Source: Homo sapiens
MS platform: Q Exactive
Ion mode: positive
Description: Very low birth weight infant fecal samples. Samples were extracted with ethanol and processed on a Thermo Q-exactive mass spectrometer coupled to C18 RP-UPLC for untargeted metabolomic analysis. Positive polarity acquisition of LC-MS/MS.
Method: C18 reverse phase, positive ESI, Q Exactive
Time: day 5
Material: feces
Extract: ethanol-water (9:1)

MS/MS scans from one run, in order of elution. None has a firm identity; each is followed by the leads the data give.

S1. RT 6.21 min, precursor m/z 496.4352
Masse 57.071 Int. 5 = C4H9+
Masse 62.989 Int. 4
Masse 71.086 Int. 4
Masse 79.055 Int. 3
Masse 81.070 Int. 100 = C6H9+
Masse 82.073 Int. 4
Masse 85.065 Int. 4 = C5H9O+
Masse 89.060 Int. 6
Masse 93.070 Int. 7 = C7H9+
Masse 95.086 Int. 20 = C7H11+
Masse 99.044 Int. 4
Masse 101.060 Int. 4 = C5H9O2+
Masse 105.070 Int. 4 = C8H9+
Masse 107.086 Int. 14 = C8H11+
Masse 109.101 Int. 4
Masse 119.086 Int. 3
Masse 121.065 Int. 8 = C8H9O+
Masse 121.101 Int. 5 = C9H13+
Masse 133.101 Int. 7 = C10H13+
Masse 135.117 Int. 33 = C10H15+
Masse 149.133 Int. 26 = C11H17+
Masse 151.112 Int. 4 = C10H15O+
Masse 156.998 Int. 3
Masse 159.117 Int. 28 = C12H15+
Masse 177.128 Int. 82 = C12H17O+
Masse 180.811 Int. 3
Masse 193.123 Int. 6 = C12H17O2+
Masse 193.803 Int. 3
Masse 195.138 Int. 52 = C12H19O2+
Masse 250.252 Int. 7 = C17H32N+
Masse 320.114 Int. 4
-> Best ion formula, uncertain: C30H58NO4+. Estimated probability 0.53.

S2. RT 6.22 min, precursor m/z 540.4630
Masse 55.055 Int. 15 = C4H7+
Masse 57.070 Int. 3
Masse 59.050 Int. 4 = C3H7O+
Masse 67.055 Int. 5 = C5H7+
Masse 71.050 Int. 3
Masse 79.055 Int. 6 = C6H7+
Masse 81.070 Int. 8 = C6H9+
Masse 83.049 Int. 7 = C5H7O+
Masse 83.086 Int. 9 = C6H11+
Masse 85.065 Int. 30 = C5H9O+
Masse 93.070 Int. 5 = C7H9+
Masse 95.086 Int. 6 = C7H11+
Masse 99.044 Int. 100 = C5H7O2+
Masse 100.048 Int. 5
Masse 101.060 Int. 41 = C5H9O2+
Masse 105.070 Int. 11 = C8H9+
Masse 107.086 Int. 3
Masse 113.060 Int. 36 = C6H9O2+
Masse 119.086 Int. 9 = C9H11+
Masse 121.101 Int. 3
Masse 125.060 Int. 6 = C7H9O2+
Masse 129.055 Int. 17 = C6H9O3+
Masse 131.070 Int. 3
Masse 133.101 Int. 46 = C10H13+
Masse 134.105 Int. 4
Masse 147.117 Int. 19 = C11H15+
Masse 151.112 Int. 11 = C10H15O+
Masse 157.101 Int. 15 = C12H13+
Masse 165.128 Int. 10 = C11H17O+
Masse 175.112 Int. 58 = C12H15O+
Masse 176.115 Int. 7
Masse 193.123 Int. 74 = C12H17O2+
Masse 194.126 Int. 11
Masse 211.133 Int. 88 = C12H19O3+
Masse 212.136 Int. 10
Masse 447.347 Int. 6
-> Best ion formula, uncertain: C32H62NO5+. Estimated probability 0.58.

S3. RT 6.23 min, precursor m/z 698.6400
Masse 57.070 Int. 14 = C4H9+
Masse 59.050 Int. 6 = C3H7O+
Masse 60.045 Int. 81 = C2H6NO+
Masse 67.055 Int. 16 = C5H7+
Masse 69.070 Int. 17 = C5H9+
Masse 71.086 Int. 14 = C5H11+
Masse 79.054 Int. 7 = C6H7+
Masse 81.070 Int. 35 = C6H9+
Masse 83.086 Int. 14 = C6H11+
Masse 85.102 Int. 7 = C6H13+
Masse 91.055 Int. 12 = C7H7+
Masse 93.070 Int. 21 = C7H9+
Masse 95.086 Int. 42 = C7H11+
Masse 97.102 Int. 13 = C7H13+
Masse 99.044 Int. 8 = C5H7O2+
Masse 105.070 Int. 14 = C8H9+
Masse 107.086 Int. 22 = C8H11+
Masse 109.065 Int. 6 = C7H9O+
Masse 109.101 Int. 22 = C8H13+
Masse 111.081 Int. 7 = C7H11O+
Masse 119.086 Int. 100 = C9H11+
Masse 120.089 Int. 6
Masse 121.101 Int. 18 = C9H13+
Masse 123.117 Int. 7 = C9H15+
Masse 133.101 Int. 17 = C10H13+
Masse 147.117 Int. 13 = C11H15+
Masse 183.102 Int. 6 = C10H15O3+
Masse 245.225 Int. 7
Masse 262.253 Int. 61 = C18H32N+
Masse 263.259 Int. 6
Masse 264.268 Int. 23 = C18H34N+
Masse 280.264 Int. 51 = C18H34NO+
Masse 298.274 Int. 16 = C18H36NO2+
Masse 662.609 Int. 7
Masse 680.617 Int. 29
Masse 681.618 Int. 17 = C44H82NaO3+
-> Best ion formula, uncertain: C44H85NNaO3+. This ion alone may not settle the call. Estimated probability 0.52.

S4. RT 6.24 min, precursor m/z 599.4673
Masse 57.070 Int. 2
Masse 69.070 Int. 1
Masse 71.086 Int. 2
Masse 81.070 Int. 12 = C6H9+
Masse 85.102 Int. 1
Masse 93.070 Int. 1
Masse 95.086 Int. 3
Masse 97.101 Int. 1
Masse 107.049 Int. 2
Masse 107.086 Int. 1
Masse 109.101 Int. 1
Masse 121.102 Int. 1
Masse 135.117 Int. 1
Masse 145.101 Int. 1
Masse 157.102 Int. 2
Masse 163.148 Int. 1
Masse 411.363 Int. 100 = C29H47O+
Masse 412.366 Int. 29
-> C38H63O5+; most likely C38H62O5 as [M+H]+. No structure assigned. Likely class: Steroids and steroid derivatives. Estimated probability 0.79.
Possible structures for C38H62O5 [M+H]+ (probability): CCC(CCC(C)C1CCC2C3C(=O)C=C4CC(OC(=O)CCCCCCCC(=O)O)CCC4(C)C3CCC12C)C(C)C (in silico): 0.13 | CCCCCCCCCCCCC=CC12C(=O)OC3(C)OC4(C)OC(=O)C(=CC1CCCCCCCCCCCC)C4C32: 0.06 | other: 0.81

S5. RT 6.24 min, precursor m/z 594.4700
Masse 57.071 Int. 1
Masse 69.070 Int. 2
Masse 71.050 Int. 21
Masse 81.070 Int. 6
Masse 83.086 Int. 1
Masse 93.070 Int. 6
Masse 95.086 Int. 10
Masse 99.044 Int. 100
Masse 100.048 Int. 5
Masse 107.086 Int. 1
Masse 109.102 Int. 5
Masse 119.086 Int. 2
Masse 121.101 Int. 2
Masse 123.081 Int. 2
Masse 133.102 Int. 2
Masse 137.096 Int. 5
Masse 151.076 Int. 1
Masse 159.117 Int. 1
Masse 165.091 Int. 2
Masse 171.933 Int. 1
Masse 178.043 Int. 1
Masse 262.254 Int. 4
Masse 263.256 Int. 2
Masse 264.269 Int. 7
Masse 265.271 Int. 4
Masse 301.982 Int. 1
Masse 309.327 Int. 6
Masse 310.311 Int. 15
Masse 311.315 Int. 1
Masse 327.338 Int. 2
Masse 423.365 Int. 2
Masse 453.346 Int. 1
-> Small ions: 137.096 C9H13O+, 109.102 C8H13+, 99.044 C5H7O2+, 95.086 C7H11+, 93.070 C7H9+, 81.070 C6H9+, 71.050 C4H7O+.

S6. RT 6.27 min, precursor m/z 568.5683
Masse 55.055 Int. 7 = C4H7+
Masse 57.034 Int. 5 = C3H5O+
Masse 57.070 Int. 11 = C4H9+
Masse 59.050 Int. 21 = C3H7O+
Masse 60.045 Int. 48 = C2H6NO+
Masse 67.055 Int. 13 = C5H7+
Masse 69.070 Int. 10 = C5H9+
Masse 70.066 Int. 8 = C4H8N+
Masse 71.086 Int. 10 = C5H11+
Masse 81.070 Int. 22 = C6H9+
Masse 83.086 Int. 12 = C6H11+
Masse 85.101 Int. 4 = C6H13+
Masse 87.044 Int. 2
Masse 89.060 Int. 2
Masse 93.070 Int. 5 = C7H9+
Masse 95.049 Int. 2
Masse 95.086 Int. 26 = C7H11+
Masse 97.102 Int. 10 = C7H13+
Masse 109.101 Int. 10 = C8H13+
Masse 117.091 Int. 5 = C6H13O2+
Masse 121.065 Int. 2
Masse 123.117 Int. 4
Masse 138.092 Int. 18 = C8H12NO+
Masse 139.075 Int. 2
Masse 156.102 Int. 11 = C8H14NO2+
Masse 174.113 Int. 2
Masse 254.284 Int. 6 = C17H36N+
Masse 266.284 Int. 35 = C18H36N+
Masse 267.288 Int. 5
Masse 284.295 Int. 100 = C18H38NO+
Masse 285.298 Int. 18
Masse 302.304 Int. 11 = C18H40NO2+
Masse 532.543 Int. 4
Masse 550.485 Int. 4
Masse 550.556 Int. 70 = C36H72NO2+
Masse 551.559 Int. 31
-> Likely the lipid Cer 36:0;O2 (C36H73NO3, [M+H]+). Estimated probability 0.81.

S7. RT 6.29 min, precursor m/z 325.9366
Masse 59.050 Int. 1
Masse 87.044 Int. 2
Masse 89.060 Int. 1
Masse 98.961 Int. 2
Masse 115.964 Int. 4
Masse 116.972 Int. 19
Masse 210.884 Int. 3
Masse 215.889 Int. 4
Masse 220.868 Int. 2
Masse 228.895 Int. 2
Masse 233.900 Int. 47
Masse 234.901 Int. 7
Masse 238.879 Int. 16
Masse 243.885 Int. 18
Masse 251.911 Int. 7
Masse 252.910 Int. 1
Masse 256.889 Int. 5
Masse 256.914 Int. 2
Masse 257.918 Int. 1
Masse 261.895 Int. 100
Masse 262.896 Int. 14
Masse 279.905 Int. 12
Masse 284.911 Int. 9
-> Reads as inorganic or metal-containing ion. Estimated probability 0.80.

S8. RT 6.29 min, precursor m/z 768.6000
Masse 55.055 Int. 4
Masse 57.070 Int. 7 = C4H9+
Masse 59.050 Int. 7 = C3H7O+
Masse 67.055 Int. 5 = C5H7+
Masse 69.070 Int. 5 = C5H9+
Masse 79.055 Int. 4
Masse 81.070 Int. 6 = C6H9+
Masse 83.086 Int. 4 = C6H11+
Masse 89.060 Int. 4
Masse 91.054 Int. 4 = C7H7+
Masse 93.070 Int. 13 = C7H9+
Masse 95.086 Int. 16 = C7H11+
Masse 97.101 Int. 3
Masse 99.044 Int. 5 = C5H7O2+
Masse 105.070 Int. 4 = C8H9+
Masse 107.085 Int. 4
Masse 109.101 Int. 14 = C8H13+
Masse 117.091 Int. 5 = C6H13O2+
Masse 119.086 Int. 5 = C9H11+
Masse 121.101 Int. 5 = C9H13+
Masse 133.101 Int. 4
Masse 165.996 Int. 3
Masse 184.072 Int. 3
Masse 231.211 Int. 13 = C17H27+
Masse 243.210 Int. 11 = C18H27+
Masse 248.237 Int. 13 = C17H30N+
Masse 260.237 Int. 100 = C18H30N+
Masse 261.240 Int. 20
Masse 274.054 Int. 4
Masse 278.247 Int. 6 = C18H32NO+
Masse 396.396 Int. 3
Masse 411.361 Int. 4
Masse 498.746 Int. 4
Masse 588.537 Int. 6 = C38H70NO3+
Masse 616.794 Int. 4
Masse 637.099 Int. 3
-> Tentatively the lipid HexCer 38:3;O3 (C44H81NO9, [M+H]+). Estimated probability 0.78.

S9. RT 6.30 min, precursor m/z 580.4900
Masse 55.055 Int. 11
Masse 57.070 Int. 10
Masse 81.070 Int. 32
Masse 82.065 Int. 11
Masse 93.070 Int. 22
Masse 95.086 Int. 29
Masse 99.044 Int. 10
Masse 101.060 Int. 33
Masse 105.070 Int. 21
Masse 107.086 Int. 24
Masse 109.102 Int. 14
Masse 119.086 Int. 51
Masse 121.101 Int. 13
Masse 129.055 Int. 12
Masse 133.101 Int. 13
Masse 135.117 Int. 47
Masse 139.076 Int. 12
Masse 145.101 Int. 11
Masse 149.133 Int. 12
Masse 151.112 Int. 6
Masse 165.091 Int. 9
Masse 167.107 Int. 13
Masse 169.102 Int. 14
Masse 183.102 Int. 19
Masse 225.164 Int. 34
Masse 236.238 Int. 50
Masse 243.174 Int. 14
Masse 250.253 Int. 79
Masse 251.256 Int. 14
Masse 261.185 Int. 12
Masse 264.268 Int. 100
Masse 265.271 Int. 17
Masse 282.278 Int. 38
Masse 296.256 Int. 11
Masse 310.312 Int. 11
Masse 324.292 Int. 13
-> Small ions: 169.102 C13H13+, 149.133 C11H17+, 145.101 C11H13+, 135.117 C10H15+, 133.101 C10H13+, 129.055 C6H9O3+, 121.101 C9H13+, 119.086 C9H11+, 109.102 C8H13+, 107.086 C8H11+, 105.070 C8H9+, 101.060 C5H9O2+, 99.044 C5H7O2+, 95.086 C7H11+, 93.070 C7H9+, 82.065 C5H8N+, 81.070 C6H9+, 57.070 C4H9+, 55.055 C4H7+.

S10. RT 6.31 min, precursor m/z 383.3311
Masse 57.070 Int. 2 = C4H9+
Masse 58.060 Int. 1
Masse 59.050 Int. 9 = C3H7O+
Masse 63.920 Int. 1
Masse 67.911 Int. 2
Masse 69.070 Int. 2 = C5H9+
Masse 71.086 Int. 2 = C5H11+
Masse 81.070 Int. 15 = C6H9+
Masse 83.086 Int. 4 = C6H11+
Masse 87.044 Int. 27
Masse 95.086 Int. 7 = C7H11+
Masse 97.065 Int. 2 = C6H9O+
Masse 97.102 Int. 2 = C7H13+
Masse 107.086 Int. 3 = C8H11+
Masse 109.101 Int. 2 = C8H13+
Masse 120.868 Int. 2
Masse 123.117 Int. 2 = C9H15+
Masse 135.116 Int. 4 = C10H15+
Masse 149.133 Int. 2 = C11H17+
Masse 150.037 Int. 2
Masse 157.102 Int. 2 = C12H13+
Masse 163.148 Int. 3 = C12H19+
Masse 175.112 Int. 2 = C12H15O+
Masse 247.244 Int. 4 = C18H31+
Masse 248.243 Int. 2
Masse 383.331 Int. 100 = C27H43O+ precursor
-> The ion is C27H43O+. Likely class: Steroids and steroid derivatives. Estimated probability 0.94.
Possible structures for C27H42O [M+H]+ (probability): 3,5-cholestadien-7-one, CC(C)CCCC(C)C1CCC2C3C(=O)C=C4C=CCCC4(C)C3CCC12C: 0.21 | Cholest-4,6-Dien-3-One, CC(C)CCCC(C)C1CCC2C3C=CC4=CC(=O)CCC4(C)C3CCC12C: 0.10 | other: 0.69

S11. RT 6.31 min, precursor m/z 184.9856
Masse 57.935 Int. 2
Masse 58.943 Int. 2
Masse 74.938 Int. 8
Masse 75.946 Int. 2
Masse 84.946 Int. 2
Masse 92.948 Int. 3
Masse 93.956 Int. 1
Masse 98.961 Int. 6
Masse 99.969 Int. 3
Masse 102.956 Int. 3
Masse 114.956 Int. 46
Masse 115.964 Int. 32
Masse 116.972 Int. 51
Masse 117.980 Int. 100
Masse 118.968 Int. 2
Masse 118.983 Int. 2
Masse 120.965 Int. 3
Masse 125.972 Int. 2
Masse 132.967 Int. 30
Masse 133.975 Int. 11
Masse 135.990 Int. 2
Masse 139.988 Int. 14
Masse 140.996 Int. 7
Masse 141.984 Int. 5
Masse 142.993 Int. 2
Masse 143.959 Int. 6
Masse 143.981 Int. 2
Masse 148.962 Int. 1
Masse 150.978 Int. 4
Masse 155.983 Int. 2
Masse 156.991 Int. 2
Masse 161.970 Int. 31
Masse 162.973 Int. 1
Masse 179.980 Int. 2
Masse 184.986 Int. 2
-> Reads as inorganic or metal-containing ion. Estimated probability 0.80.

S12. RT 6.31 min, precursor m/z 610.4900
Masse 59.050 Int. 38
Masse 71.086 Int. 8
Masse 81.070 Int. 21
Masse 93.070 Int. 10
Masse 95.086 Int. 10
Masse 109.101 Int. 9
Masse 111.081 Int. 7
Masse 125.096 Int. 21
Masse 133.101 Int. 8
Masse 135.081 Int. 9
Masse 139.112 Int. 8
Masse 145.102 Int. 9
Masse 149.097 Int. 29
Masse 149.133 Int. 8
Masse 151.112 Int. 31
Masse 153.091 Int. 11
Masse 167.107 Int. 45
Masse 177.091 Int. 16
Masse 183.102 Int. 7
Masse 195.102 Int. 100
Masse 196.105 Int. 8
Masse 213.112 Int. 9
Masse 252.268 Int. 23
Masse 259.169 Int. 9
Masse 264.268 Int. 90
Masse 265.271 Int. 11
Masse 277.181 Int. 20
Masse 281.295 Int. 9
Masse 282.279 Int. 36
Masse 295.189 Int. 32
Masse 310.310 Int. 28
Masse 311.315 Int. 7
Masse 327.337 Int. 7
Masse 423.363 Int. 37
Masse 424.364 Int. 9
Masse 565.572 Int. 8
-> Small ions: 149.133 C11H17+, 149.097 C10H13O+, 145.102 C11H13+, 133.101 C10H13+, 125.096 C8H13O+, 111.081 C7H11O+, 109.101 C8H13+, 95.086 C7H11+, 93.070 C7H9+, 81.070 C6H9+, 71.086 C5H11+, 59.050 C3H7O+. Candidate ion formulas, none certain: C32H68NO9+ (91% of fragment height).

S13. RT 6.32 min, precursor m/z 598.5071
Masse 57.070 Int. 14 = C4H9+
Masse 71.086 Int. 7 = C5H11+
Masse 73.029 Int. 19 = C3H5O2+
Masse 81.070 Int. 29 = C6H9+
Masse 85.065 Int. 14 = C5H9O+
Masse 89.060 Int. 18
Masse 93.070 Int. 15 = C7H9+
Masse 95.086 Int. 19 = C7H11+
Masse 97.102 Int. 7 = C7H13+
Masse 99.044 Int. 8 = C5H7O2+
Masse 105.070 Int. 7 = C8H9+
Masse 107.085 Int. 5 = C8H11+
Masse 109.101 Int. 7 = C8H13+
Masse 111.117 Int. 5 = C8H15+
Masse 119.086 Int. 21 = C9H11+
Masse 121.065 Int. 8 = C8H9O+
Masse 121.101 Int. 15 = C9H13+
Masse 123.080 Int. 20 = C8H11O+
Masse 123.117 Int. 7 = C9H15+
Masse 133.086 Int. 5
Masse 133.101 Int. 21 = C10H13+
Masse 145.101 Int. 17 = C11H13+
Masse 151.112 Int. 100 = C10H15O+
Masse 152.115 Int. 5
Masse 159.117 Int. 6 = C12H15+
Masse 163.112 Int. 8 = C11H15O+
Masse 167.107 Int. 9 = C10H15O2+
Masse 169.101 Int. 6 = C13H13+
Masse 179.107 Int. 34 = C11H15O2+
Masse 225.165 Int. 7 = C17H21+
Masse 243.174 Int. 21 = C17H23O+
Masse 261.185 Int. 30 = C17H25O2+
Masse 262.190 Int. 7
Masse 279.196 Int. 35 = C17H27O3+
Masse 317.208 Int. 6
Masse 581.568 Int. 6
-> Best ion formula, uncertain: C35H68NO6+. This scan alone may not settle the call. Estimated probability 0.73.

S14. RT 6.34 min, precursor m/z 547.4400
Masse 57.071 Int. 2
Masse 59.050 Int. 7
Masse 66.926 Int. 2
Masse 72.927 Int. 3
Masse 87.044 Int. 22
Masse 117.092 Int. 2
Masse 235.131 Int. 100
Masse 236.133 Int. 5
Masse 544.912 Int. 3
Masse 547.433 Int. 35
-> Small ions: 87.044 C4H7O2+, 59.050 C3H7O+.

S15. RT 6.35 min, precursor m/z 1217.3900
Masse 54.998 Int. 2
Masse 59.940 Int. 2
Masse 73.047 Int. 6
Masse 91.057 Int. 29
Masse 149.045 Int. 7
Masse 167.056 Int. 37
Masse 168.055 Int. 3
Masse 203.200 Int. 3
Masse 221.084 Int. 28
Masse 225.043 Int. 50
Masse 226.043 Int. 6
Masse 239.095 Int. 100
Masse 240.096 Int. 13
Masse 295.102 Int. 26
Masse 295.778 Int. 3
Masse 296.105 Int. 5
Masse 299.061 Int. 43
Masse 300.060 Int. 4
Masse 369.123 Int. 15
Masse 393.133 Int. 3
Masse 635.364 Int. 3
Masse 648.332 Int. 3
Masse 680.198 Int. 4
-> Reads as siloxane background ion. Estimated probability 0.95.

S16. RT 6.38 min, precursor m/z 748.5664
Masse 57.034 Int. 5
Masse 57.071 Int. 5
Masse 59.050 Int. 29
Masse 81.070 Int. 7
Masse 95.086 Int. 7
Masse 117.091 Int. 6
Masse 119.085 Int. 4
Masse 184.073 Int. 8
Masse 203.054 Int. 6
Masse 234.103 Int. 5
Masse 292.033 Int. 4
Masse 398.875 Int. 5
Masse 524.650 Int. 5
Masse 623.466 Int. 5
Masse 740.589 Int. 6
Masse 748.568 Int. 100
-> Small ions: 119.085 C9H11+, 117.091 C6H13O2+, 95.086 C7H11+, 81.070 C6H9+, 59.050 C3H7O+, 57.071 C4H9+, 57.034 C3H5O+.
